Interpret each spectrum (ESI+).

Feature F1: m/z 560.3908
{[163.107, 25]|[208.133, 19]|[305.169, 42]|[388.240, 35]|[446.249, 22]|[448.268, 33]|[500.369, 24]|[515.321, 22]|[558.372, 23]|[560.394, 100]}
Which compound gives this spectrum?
Tentative composition C31H55NNaO6+. This scan alone may not settle the call. Eluted at 583 s.

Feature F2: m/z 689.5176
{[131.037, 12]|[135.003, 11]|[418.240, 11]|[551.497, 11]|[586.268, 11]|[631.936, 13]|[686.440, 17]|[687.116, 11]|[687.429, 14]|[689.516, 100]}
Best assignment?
Tentative composition C38H74O8P+. This scan alone may not settle the call. Eluted at 600 s.

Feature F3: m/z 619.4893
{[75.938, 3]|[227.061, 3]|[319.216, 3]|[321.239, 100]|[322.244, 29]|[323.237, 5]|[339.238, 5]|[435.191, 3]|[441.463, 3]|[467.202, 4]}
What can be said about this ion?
Tentative composition C36H68NaO6+. This scan alone may not settle the call. Eluted at 433 s.
Fragment ions: 323.237 C23H31O+

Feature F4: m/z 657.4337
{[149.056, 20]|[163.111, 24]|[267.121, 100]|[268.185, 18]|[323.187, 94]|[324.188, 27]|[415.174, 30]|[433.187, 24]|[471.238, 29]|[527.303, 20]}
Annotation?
Tentative composition C39H61O8+. This scan alone may not settle the call. Eluted at 513 s.

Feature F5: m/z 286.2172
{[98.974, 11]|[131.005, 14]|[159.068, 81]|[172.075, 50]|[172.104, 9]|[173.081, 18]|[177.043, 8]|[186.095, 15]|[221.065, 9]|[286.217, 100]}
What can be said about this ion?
Ion C19H28NO+, likely [M+H]+ of C19H27NO; structure open. Class: Quinolines and derivatives. Eluted at 392 s.
Possible structures for C19H27NO [M+H]+ (probability): 2-Decyl-1H-quinolin-4-one, CCCCCCCCCCc1cc(=O)c2ccccc2[nH]1, p=0.37; none of these, p=0.63
Fragment ions: 286.217 C19H28NO+ (precursor); 172.075 C11H10NO+

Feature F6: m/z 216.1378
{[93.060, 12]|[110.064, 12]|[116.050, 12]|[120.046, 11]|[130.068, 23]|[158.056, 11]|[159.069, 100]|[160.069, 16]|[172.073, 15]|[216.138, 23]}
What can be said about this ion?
Ion C14H18NO+, likely [M+H]+ of C14H17NO; structure open. Eluted at 277 s.

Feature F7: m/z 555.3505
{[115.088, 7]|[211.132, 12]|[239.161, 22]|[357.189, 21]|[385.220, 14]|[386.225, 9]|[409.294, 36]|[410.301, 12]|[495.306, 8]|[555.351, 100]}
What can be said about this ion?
Tentative composition C28H52NaO9+. This scan alone may not settle the call. Eluted at 488 s.

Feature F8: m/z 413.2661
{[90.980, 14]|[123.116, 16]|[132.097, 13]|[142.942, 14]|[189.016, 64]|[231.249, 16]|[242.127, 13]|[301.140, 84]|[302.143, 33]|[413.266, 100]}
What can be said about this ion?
Tentatively Dioctyl Phthalate, CCCCCCCCOC(=O)c1ccccc1C(=O)OCCCCCCCC or a related isomer (C24H38O4, [M+Na]+). Eluted at 587 s.

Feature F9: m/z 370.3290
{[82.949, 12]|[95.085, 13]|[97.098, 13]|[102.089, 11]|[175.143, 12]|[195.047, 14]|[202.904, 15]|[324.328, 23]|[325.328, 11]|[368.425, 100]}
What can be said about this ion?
Tentative composition C22H44NO3+. This scan alone may not settle the call. Much of the strong signal is not assigned to this ion. Eluted at 533 s.

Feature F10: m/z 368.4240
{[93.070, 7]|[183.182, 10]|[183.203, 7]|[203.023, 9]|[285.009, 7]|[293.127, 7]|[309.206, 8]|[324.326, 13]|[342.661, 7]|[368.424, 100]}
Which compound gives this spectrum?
Tentative composition C25H54N+. This scan alone may not settle the call. Eluted at 606 s.

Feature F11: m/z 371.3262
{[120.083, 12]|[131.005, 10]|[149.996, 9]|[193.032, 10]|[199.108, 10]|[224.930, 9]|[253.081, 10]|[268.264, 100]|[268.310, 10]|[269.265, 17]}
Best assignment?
Tentative composition C21H43N2O3+. Eluted at 367 s.
Fragment ions: 268.264 C17H34NO+

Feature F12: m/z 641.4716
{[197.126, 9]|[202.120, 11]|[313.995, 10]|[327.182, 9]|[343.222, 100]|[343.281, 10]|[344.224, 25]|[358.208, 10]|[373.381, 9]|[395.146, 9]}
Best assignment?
Tentative composition C38H66NaO6+. Eluted at 433 s.
Fragment ions: 343.281 C20H39O4+; 343.222 C20H32NaO3+; 327.182 C17H27O6+

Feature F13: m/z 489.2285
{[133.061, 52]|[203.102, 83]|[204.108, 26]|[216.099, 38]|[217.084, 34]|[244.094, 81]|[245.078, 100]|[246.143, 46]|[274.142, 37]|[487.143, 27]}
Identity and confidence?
Not annotated. Eluted at 67 s.

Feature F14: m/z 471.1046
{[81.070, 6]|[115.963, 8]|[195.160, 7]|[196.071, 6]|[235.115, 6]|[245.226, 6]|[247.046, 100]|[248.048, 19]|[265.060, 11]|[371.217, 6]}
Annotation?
By mass alone: 81.070 C6H9+. Formula candidates: C23H23N2O5S2+, score 0.09. Eluted at 293 s.

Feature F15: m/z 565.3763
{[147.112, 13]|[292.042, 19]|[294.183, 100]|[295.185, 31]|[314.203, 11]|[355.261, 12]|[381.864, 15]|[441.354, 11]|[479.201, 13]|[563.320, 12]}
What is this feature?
Composition C36H50N2NaO2+; not identified further. This scan alone may not settle the call. Eluted at 379 s.

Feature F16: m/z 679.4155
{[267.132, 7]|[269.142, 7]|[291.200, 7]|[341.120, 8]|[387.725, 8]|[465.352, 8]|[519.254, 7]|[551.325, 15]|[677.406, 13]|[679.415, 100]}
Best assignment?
Tentative composition C39H60NaO8+. Another ion of the same compound would help confirm this. Eluted at 513 s.

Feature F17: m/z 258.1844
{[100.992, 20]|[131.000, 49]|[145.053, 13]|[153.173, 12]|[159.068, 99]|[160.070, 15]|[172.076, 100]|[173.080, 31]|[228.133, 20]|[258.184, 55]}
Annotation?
Ion C17H24NO+, likely [M+H]+ of C17H23NO; structure open. Eluted at 345 s.

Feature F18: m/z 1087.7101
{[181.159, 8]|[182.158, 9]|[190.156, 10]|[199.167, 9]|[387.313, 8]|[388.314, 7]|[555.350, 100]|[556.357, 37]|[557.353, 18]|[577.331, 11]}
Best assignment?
Tentative composition C56H104NaO18+. This scan alone may not settle the call. Much of the strong signal is not assigned to this ion. Eluted at 491 s.

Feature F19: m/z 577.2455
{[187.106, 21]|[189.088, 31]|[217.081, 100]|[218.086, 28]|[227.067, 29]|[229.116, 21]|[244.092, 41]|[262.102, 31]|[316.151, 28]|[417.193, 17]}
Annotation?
Ion C22H37N6O12+, likely [M+H]+ of C22H36N6O12; structure open. Class: Carboxylic acids and derivatives. Eluted at 39 s.
Fragment ions: 262.102 C9H16N3O6+; 244.092 C9H14N3O5+; 229.116 C10H17N2O4+; 187.106 C8H15N2O3+

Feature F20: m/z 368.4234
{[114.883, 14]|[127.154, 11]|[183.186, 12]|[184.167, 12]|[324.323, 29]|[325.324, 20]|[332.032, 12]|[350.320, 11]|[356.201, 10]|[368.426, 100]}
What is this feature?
Tentative composition C25H54N+. This scan alone may not settle the call. Much of the strong signal is not assigned to this ion. Eluted at 575 s.

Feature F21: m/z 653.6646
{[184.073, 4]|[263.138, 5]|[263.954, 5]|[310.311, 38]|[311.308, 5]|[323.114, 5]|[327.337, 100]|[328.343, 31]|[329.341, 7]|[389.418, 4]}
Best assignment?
Ion C40H85N4O2+, likely [2M+H]+ of C20H42N2O; structure open. Another ion of the same compound would help confirm this. Eluted at 406 s.
Fragment ions: 327.337 C20H43N2O+; 310.311 C20H40NO+

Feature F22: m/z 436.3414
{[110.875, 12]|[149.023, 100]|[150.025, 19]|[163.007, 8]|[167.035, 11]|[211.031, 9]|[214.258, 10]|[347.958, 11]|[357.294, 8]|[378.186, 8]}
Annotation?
Tentative composition C26H46NO4+. Class: Benzene and substituted derivatives. Eluted at 588 s.
Possible structures for C26H42O4 [M+NH4]+ (probability): Dinonyl phthalate, CCCCCCCCCOC(=O)c1ccccc1C(=O)OCCCCCCCCC, p=0.14; 2-octadecoxycarbonylbenzoic acid, CCCCCCCCCCCCCCCCCCOC(=O)c1ccccc1C(=O)O, p=0.06; Octyl decyl phthalate, CCCCCCCCCCOC(=O)c1ccccc1C(=O)OCCCCCCCC, p=0.06; bis(2-ethylheptyl) benzene-1,2-dicarboxylate, CCCCCC(CC)COC(=O)c1ccccc1C(=O)OCC(CC)CCCCC, p=0.06; none of these, p=0.68
Fragment ions: 149.023 C8H5O3+

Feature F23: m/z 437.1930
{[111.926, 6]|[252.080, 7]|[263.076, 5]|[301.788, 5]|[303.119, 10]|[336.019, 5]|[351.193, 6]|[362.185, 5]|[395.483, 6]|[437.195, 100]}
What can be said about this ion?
Composition C24H30NaO6+; not identified further. Another ion of the same compound would help confirm this. Eluted at 368 s.

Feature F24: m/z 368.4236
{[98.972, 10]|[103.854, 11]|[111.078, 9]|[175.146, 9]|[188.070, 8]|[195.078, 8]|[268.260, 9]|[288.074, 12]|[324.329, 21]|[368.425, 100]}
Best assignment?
Tentative composition C25H54N+. This scan alone may not settle the call. Eluted at 536 s.

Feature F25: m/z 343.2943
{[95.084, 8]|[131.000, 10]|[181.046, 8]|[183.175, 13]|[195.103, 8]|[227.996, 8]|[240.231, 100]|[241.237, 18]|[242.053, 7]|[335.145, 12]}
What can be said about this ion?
Tentative composition C19H39N2O3+. Class: Carboxylic acids and derivatives. Eluted at 328 s.
Fragment ions: 240.231 C15H30NO+; 183.175 C12H23O+; 95.084 C7H11+

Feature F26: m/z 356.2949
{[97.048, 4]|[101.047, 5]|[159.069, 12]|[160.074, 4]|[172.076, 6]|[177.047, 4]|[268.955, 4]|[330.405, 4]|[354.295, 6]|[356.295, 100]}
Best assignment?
Tentative composition C24H38NO+. This scan alone may not settle the call. Eluted at 521 s.

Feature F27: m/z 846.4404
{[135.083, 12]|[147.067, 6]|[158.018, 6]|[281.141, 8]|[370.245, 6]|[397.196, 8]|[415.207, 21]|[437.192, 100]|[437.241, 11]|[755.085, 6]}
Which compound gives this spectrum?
Tentative composition C48H64NO12+. Another ion of the same compound would help confirm this. Eluted at 372 s.
Fragment ions: 397.196 C31H25+; 370.245 C16H36NO8+

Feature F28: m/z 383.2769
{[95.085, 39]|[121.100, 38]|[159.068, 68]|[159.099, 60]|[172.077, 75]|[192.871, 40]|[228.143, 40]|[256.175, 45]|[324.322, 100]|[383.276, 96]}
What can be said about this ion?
By mass alone: 95.085 C7H11+. Eluted at 528 s.

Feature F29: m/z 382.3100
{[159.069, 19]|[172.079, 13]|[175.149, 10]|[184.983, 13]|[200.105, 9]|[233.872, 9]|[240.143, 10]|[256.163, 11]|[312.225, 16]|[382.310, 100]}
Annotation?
Tentative composition C26H40NO+. Eluted at 530 s.

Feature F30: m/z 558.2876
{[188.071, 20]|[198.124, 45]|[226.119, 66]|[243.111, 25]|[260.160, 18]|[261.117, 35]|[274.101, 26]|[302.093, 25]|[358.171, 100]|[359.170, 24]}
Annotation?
Tentative composition C23H40N7O9+. This scan alone may not settle the call. Eluted at 149 s.
Possible structures for C23H39N7O9 [M+H]+ (probability): CC(C)CC(NC(=O)C(N)CO)C(=O)N1CCCC1C(=O)NC(CCC(N)=O)C(=O)NC(CC(N)=O)C(=O)O, p=0.07; CCC(C)C(NC(=O)C(N)CO)C(=O)N1CCCC1C(=O)NC(CCC(N)=O)C(=O)NC(CC(N)=O)C(=O)O (in silico), p=0.04; none of these, p=0.89
Fragment ions: 359.170 C17H27O8+; 358.171 C14H24N5O6+; 261.117 C9H17N4O5+; 243.111 C14H15N2O2+; 226.119 C10H16N3O3+; 198.124 C9H16N3O2+; 188.071 C11H10NO2+

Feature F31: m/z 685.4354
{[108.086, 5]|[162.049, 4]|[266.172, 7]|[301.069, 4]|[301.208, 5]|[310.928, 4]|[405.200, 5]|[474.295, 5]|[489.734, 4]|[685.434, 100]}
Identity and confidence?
Composition C42H63NaO4P+; not identified further. Another ion of the same compound would help confirm this. Eluted at 537 s.

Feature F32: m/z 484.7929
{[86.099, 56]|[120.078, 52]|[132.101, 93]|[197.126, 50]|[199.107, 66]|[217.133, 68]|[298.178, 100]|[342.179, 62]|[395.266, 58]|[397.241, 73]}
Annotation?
Not annotated. Eluted at 278 s.

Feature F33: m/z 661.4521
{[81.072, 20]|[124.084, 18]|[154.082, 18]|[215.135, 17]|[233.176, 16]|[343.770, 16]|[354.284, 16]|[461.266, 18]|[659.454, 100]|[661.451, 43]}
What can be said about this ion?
No annotation. Eluted at 602 s.

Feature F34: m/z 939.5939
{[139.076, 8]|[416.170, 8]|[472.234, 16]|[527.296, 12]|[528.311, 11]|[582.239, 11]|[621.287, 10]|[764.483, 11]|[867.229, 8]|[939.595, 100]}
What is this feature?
Tentative composition C56H84NaO10+. Another ion of the same compound would help confirm this. Eluted at 608 s.

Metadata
Organism listed for the study: Homo sapiens
Acquired on: maXis
Preparation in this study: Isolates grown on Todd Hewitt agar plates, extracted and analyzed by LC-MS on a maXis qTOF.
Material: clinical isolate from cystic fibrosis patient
Medium: Todd Hewitt agar
Study: CF Strains Todd Hewitt Agar
Repository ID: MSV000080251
